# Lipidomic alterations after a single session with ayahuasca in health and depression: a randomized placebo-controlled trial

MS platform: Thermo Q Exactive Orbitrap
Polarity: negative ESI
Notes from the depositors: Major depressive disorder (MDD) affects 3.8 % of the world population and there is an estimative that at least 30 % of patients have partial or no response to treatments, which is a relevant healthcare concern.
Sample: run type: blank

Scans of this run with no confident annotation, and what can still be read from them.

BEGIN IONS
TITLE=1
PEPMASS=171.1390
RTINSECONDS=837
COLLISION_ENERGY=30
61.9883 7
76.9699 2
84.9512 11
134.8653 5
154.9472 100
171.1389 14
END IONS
Ion C10H19O2-, likely [M-H]- of C10H20O2; structure open. Some main peaks are unassigned, so the spectrum may be mixed.

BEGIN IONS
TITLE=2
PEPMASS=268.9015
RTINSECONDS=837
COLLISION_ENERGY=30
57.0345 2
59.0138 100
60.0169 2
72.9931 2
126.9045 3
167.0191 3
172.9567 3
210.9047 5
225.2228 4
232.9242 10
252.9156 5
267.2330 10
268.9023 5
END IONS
Reads as inorganic or metal-containing ion. The spectrum may be mixed.

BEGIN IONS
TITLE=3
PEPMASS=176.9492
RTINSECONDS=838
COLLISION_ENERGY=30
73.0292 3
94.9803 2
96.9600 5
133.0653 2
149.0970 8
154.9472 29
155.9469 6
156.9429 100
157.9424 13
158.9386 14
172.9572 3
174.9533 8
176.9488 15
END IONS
Reads as inorganic or metal-containing ion.

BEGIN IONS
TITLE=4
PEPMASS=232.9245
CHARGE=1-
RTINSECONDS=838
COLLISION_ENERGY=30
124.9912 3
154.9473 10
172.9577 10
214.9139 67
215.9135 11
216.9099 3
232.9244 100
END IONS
Reads as inorganic or metal-containing ion.

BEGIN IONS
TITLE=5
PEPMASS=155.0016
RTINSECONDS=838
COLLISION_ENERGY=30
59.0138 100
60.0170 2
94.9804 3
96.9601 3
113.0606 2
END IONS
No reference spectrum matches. Formula candidates: C3H7O5S- (72% of fragment height); C5H4N2O2P- (62% of fragment height). Top candidate: [M-H]- of C3H8O5S. Small ions: 59.0138 C2H3O2-.

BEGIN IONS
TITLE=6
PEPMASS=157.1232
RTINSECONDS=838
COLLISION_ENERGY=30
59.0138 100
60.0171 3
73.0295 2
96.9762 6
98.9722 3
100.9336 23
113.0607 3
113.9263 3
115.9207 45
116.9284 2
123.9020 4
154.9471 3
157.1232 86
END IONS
Ion C9H17O2-, likely [M-H]- of C9H18O2; structure open. The spectrum may be mixed.
Peak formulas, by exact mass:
157.1232: C9H17O2- (precursor)
59.0138: C2H3O2- (loss of C7H14)

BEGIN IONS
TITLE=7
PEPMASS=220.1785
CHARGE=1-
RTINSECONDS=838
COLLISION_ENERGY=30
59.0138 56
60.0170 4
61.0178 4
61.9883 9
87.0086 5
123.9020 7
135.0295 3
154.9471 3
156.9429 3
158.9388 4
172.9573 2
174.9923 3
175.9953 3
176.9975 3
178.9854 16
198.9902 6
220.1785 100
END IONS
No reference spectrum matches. Formula: undetermined.

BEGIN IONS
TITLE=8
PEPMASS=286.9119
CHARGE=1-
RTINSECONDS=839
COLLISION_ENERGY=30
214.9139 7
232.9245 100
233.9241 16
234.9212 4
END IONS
Reads as inorganic or metal-containing ion.
